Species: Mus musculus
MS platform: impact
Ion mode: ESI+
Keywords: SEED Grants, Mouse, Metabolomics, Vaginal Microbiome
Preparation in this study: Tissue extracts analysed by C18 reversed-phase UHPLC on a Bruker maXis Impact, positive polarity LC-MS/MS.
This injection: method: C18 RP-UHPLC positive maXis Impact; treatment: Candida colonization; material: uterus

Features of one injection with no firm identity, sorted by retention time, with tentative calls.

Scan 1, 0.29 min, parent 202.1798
{81.072, 6}
{84.081, 18} "C5H10N+ tetrahydropyridinium (piperidine type)"
{85.029, 35} "C4H5O2+"
{85.065, 24} "C5H9O+"
{102.091, 100} "C5H12NO+"
{103.095, 5}
{123.116, 4} "C9H15+"
{138.965, 3}
{144.103, 5}
{156.974, 4}
{164.929, 14}
{174.986, 7}
{176.972, 5}
{178.966, 6}
{202.179, 23} "C11H24NO2+ (precursor)"
Best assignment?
Likely 4-Hydroxy-1-(2-hydroxyethyl)-2,2,6,6-tetramethylpiperidine, CC1(C)CC(O)CC(C)(C)N1CCO (C11H23NO2, [M+H]+). Class: Piperidines.
Chance of each structure for C11H23NO2 [M+H]+: 4-Hydroxy-1-(2-hydroxyethyl)-2,2,6,6-tetramethylpiperidine, CC1(C)CC(O)CC(C)(C)N1CCO (0.77); 1-hydroxy-2,2,6-trimethyl-6-propylpiperidin-4-ol, CCCC1(C)CC(O)CC(C)(C)N1O (0.03); none of these (0.20)

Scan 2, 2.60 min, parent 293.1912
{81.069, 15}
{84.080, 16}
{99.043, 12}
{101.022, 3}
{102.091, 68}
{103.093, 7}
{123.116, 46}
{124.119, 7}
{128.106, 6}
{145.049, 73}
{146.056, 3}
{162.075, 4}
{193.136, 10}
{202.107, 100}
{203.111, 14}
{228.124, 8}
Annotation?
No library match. No formula scored well. Low-mass fragments fit 123.116 C9H15+, 84.080 C5H10N+. Commonly read as 84.080 (lysine or pipecolate immonium), though other structures fit.

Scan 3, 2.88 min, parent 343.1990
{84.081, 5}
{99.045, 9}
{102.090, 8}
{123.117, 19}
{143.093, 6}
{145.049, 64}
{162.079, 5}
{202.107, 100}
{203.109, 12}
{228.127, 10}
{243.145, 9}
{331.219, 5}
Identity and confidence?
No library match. No formula scored well. Low-mass fragments fit 123.117 C9H15+, 84.081 C5H10N+.

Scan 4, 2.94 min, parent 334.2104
{81.072, 5}
{86.060, 6} "C4H8NO+"
{98.060, 16} "C5H8NO+"
{102.093, 13}
{124.075, 69} "C7H10NO+"
{125.081, 9}
{136.110, 7} "C9H14N+"
{145.050, 7}
{149.058, 8} "C9H9O2+"
{156.099, 5}
{164.107, 100} "C10H14NO+"
{165.111, 12}
{202.109, 10}
{209.123, 5}
{249.159, 5} "C14H21N2O2+"
{299.908, 6}
{331.219, 5}
What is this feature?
Ion C18H28N3O3+, likely [M+H]+ of C18H27N3O3; structure open.
Chance of each structure for C18H27N3O3 [M+H]+: O=C1CCCN1C=CCC(CCN1CCCC1=O)N1CCCC1=O (in silico) (0.07); O=C1CCCN1C1CC(N2CCCC2=O)CC(N2CCCC2=O)C1 (in silico) (0.03); none of these (0.90)

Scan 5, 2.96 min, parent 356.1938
{108.042, 1}
{164.106, 6} "C10H14NO+"
{165.108, 1}
{244.116, 2}
{271.141, 36}
{272.143, 5}
{356.194, 100} "C18H27N3NaO3+ (precursor)"
What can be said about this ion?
Ion C18H27N3NaO3+, likely [M+Na]+ of C18H27N3O3; structure open. Another ion of the same compound would help confirm this.

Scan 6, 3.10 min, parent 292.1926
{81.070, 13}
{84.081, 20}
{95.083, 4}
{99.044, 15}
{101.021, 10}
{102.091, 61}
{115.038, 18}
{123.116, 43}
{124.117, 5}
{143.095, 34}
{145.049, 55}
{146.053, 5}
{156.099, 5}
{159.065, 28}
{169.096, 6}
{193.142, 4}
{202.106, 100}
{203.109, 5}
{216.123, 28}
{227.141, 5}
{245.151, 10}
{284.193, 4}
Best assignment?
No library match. No formula scored well. Low-mass fragments fit 123.116 C9H15+, 84.081 C5H10N+, 81.070 C6H9+. Commonly read as 84.081 (lysine or pipecolate immonium), though other structures fit.

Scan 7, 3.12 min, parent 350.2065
{99.045, 12}
{101.025, 6}
{102.091, 23} "C5H12NO+"
{115.038, 13} "C5H7O3+"
{120.081, 6} "C8H10N+"
{123.117, 32} "C9H15+"
{143.095, 39}
{144.064, 5} "C6H10NO3+"
{145.049, 40} "C6H9O4+"
{146.050, 5}
{159.066, 28} "C7H11O4+"
{162.078, 6}
{202.107, 100} "C9H16NO4+"
{203.109, 10}
{216.123, 40} "C10H18NO4+"
{245.150, 8}
What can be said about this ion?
Tentative composition C18H28N3O4+. This scan alone may not settle the call.
Chance of each structure for C18H27N3O4 [M+H]+: Leu-Ala-Phe, CC(C)CC(N)C(=O)NC(C)C(=O)NC(Cc1ccccc1)C(=O)O (0.05); Phe-Ala-Ile, CCC(C)C(NC(=O)C(C)NC(=O)C(N)Cc1ccccc1)C(=O)O (0.05); Phe-Ile-Ala, CCC(C)C(NC(=O)C(N)Cc1ccccc1)C(=O)NC(C)C(=O)O (0.04); Ala-Phe-Leu, CC(C)CC(NC(=O)C(Cc1ccccc1)NC(=O)C(C)N)C(=O)O (0.03); Phe-Leu-Ala, CC(C)CC(NC(=O)C(N)Cc1ccccc1)C(=O)NC(C)C(=O)O (0.03); none of these (0.80)

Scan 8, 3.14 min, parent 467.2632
{84.045, 6} "C4H6NO+"
{129.102, 6} "C6H13N2O+"
{139.110, 5}
{162.019, 10}
{179.048, 9} "C13H7O+"
{196.115, 6}
{233.058, 5}
{382.211, 17}
{465.240, 5}
{467.262, 100} "C24H36N4NaO4+ (precursor)"
What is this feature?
Tentative composition C24H36N4NaO4+. This scan alone may not settle the call.
Chance of each structure for C24H36N4O4 [M+Na]+: CC(C)NC(=O)N1CCC(CC(=O)O)C(CCN2CC3CC(C2)c2cccc(=O)n2C3)C1 (0.08); CCCNC(=O)N(C)CC1Oc2ncc(C3=CCCC3)cc2C(=O)N(C(C)CO)CC1C (0.03); none of these (0.89)

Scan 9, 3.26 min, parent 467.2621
{129.104, 2}
{190.123, 3} "C12H16NO+"
{297.161, 2}
{382.209, 33}
{383.215, 7}
{467.262, 100} "C24H36N4NaO4+ (precursor)"
What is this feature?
Tentative composition C24H36N4NaO4+.
Chance of each structure for C24H36N4O4 [M+Na]+: CCCNC(=O)N(C)CC1Oc2ncc(C3=CCCC3)cc2C(=O)N(C(C)CO)CC1C (0.07); CC(C)NC(=O)N1CCC(CC(=O)O)C(CCN2CC3CC(C2)c2cccc(=O)n2C3)C1 (0.04); none of these (0.89)

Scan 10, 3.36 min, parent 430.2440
{81.070, 2}
{84.081, 3}
{99.044, 8} "C5H7O2+"
{102.091, 10} "C5H12NO+"
{115.039, 12} "C5H7O3+"
{123.116, 15} "C9H15+"
{159.065, 29} "C7H11O4+"
{160.067, 5}
{176.091, 5} "C7H14NO4+"
{202.106, 4}
{216.122, 100} "C10H18NO4+"
{217.127, 13}
{242.138, 7} "C12H20NO4+"
{430.244, 8} "C21H36NO8+ (precursor)"
What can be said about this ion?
Likely COC(=O)CCC(=O)OCCN1C(C)(C)CC(OC(=O)CCC(=O)OC)CC1(C)C (C21H35NO8, [M+H]+).
Chance of each structure for C21H35NO8 [M+H]+: COC(=O)CCC(=O)OCCN1C(C)(C)CC(OC(=O)CCC(=O)OC)CC1(C)C (0.78); none of these (0.22)

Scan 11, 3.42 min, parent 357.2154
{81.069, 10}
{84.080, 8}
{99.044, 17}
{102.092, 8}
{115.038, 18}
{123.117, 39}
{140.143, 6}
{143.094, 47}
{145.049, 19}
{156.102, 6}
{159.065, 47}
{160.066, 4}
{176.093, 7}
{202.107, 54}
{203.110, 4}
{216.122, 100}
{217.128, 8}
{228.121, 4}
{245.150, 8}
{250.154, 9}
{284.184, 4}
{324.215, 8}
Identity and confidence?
Probably not a sample metabolite as such: magnesium adduct ion, MgC17H34N2O2Cl+.

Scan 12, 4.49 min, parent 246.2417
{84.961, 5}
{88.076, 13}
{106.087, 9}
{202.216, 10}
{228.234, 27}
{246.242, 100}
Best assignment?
Composition C14H32NO2+; not identified further. This scan alone may not settle the call.

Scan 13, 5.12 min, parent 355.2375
{96.082, 7}
{98.060, 23} "C5H8NO+"
{112.076, 5} "C6H10NO+"
{117.068, 5} "C9H9+"
{119.085, 7} "C9H11+"
{124.075, 77} "C7H10NO+"
{126.092, 5} "C7H12NO+"
{129.071, 22} "C10H9+"
{131.086, 16} "C10H11+"
{143.085, 4} "C11H11+"
{145.100, 8} "C11H13+"
{156.091, 9}
{157.101, 30} "C12H13+"
{159.116, 78} "C12H15+"
{160.122, 11}
{185.132, 100} "C14H17+"
{186.134, 7}
{209.128, 5} "C11H17N2O2+"
{270.186, 10} "C18H24NO+"
{353.165, 5}
{355.239, 13} "C22H31N2O2+ (precursor)"
Annotation?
Tentative composition C22H31N2O2+.

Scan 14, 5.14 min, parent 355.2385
{86.060, 6} "C4H8NO+"
{96.081, 5} "C6H10N+"
{98.059, 29} "C5H8NO+"
{112.076, 4} "C6H10NO+"
{117.070, 6} "C9H9+"
{119.084, 9} "C9H11+"
{124.076, 71} "C7H10NO+"
{125.080, 4}
{126.086, 4}
{129.070, 16} "C10H9+"
{130.076, 6}
{131.086, 12} "C10H11+"
{143.084, 14} "C11H11+"
{145.100, 9} "C11H13+"
{156.093, 7}
{157.101, 36} "C12H13+"
{159.116, 75} "C12H15+"
{160.119, 11}
{185.132, 100} "C14H17+"
{186.137, 6}
{270.184, 16} "C18H24NO+"
{355.237, 18} "C22H31N2O2+ (precursor)"
What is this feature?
Tentative composition C22H31N2O2+.

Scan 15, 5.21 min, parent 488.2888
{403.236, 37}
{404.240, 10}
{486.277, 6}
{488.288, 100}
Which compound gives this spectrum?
Tentative composition C28H39N3NaO3+. This scan alone may not settle the call.

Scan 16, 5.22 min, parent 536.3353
{86.098, 4}
{104.107, 25} "C5H14NO+"
{125.002, 4}
{184.073, 100}
{185.077, 7}
{375.254, 2}
{500.320, 4}
{501.314, 2}
{518.326, 25} "C26H49NO7P+"
{519.325, 7}
Best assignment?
Ion C26H51NO8P+, likely [M+H]+ of C26H50NO8P; structure open. Class: Glycerophospholipids.

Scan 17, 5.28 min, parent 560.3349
{86.097, 7} "C5H12N+"
{104.106, 23} "C5H14NO+"
{125.000, 4} "C2H6O4P+"
{184.042, 5}
{184.073, 100}
{185.075, 6}
{258.116, 4}
{403.290, 4}
{499.240, 3}
{524.324, 4}
{542.326, 23} "C28H49NO7P+"
{543.330, 10}
{544.334, 2}
Best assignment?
Likely the lipid LPC 20:4;O (C28H50NO8P, [M+H]+).

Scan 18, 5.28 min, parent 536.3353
{86.096, 6} "C5H12N+"
{104.107, 20} "C5H14NO+"
{125.000, 5} "C2H6O4P+"
{155.013, 4}
{184.035, 3}
{184.072, 100}
{185.077, 5}
{258.112, 4} "C15H16NO3+"
{263.067, 3}
{479.209, 3}
{516.309, 5}
{518.326, 16} "C26H49NO7P+"
{519.327, 3}
{534.322, 17}
Identity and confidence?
A weak lead: LPC 18:2;O, C26H50NO8P, [M+H]+.

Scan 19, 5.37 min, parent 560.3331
{86.097, 3}
{104.107, 14} "C5H14NO+"
{125.000, 3}
{184.073, 100}
{185.075, 6}
{258.111, 3}
{501.203, 3}
{503.219, 4}
{542.326, 16} "C28H49NO7P+"
{543.329, 7}
Identity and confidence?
Ion C28H51NO8P+, likely [M+H]+ of C28H50NO8P; structure open.

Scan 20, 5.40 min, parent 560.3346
{86.097, 5} "C5H12N+"
{104.107, 25} "C5H14NO+"
{124.998, 2}
{184.073, 100}
{185.076, 6}
{258.108, 3}
{524.313, 3}
{542.325, 32} "C28H49NO7P+"
{543.328, 9}
Annotation?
Likely the lipid LPC 20:4;O (C28H50NO8P, [M+H]+).

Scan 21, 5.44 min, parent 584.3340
{104.106, 14} "C5H14NO+"
{113.056, 5}
{133.065, 8} "C9H9O+"
{184.072, 100}
{185.074, 6}
{523.244, 12}
{541.242, 6}
{566.328, 16}
{567.328, 11}
{568.339, 6}
{582.318, 7}
What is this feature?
A weak lead: PC 22:5, C30H50NO8P, [M+H]+.

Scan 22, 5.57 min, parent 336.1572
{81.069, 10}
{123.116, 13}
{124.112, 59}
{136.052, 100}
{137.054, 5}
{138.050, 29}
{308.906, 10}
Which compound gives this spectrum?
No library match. Formula candidates: C13H26N3O5S+ (score 0.15, explains 91%). Low-mass fragments fit 124.112 C8H14N+.
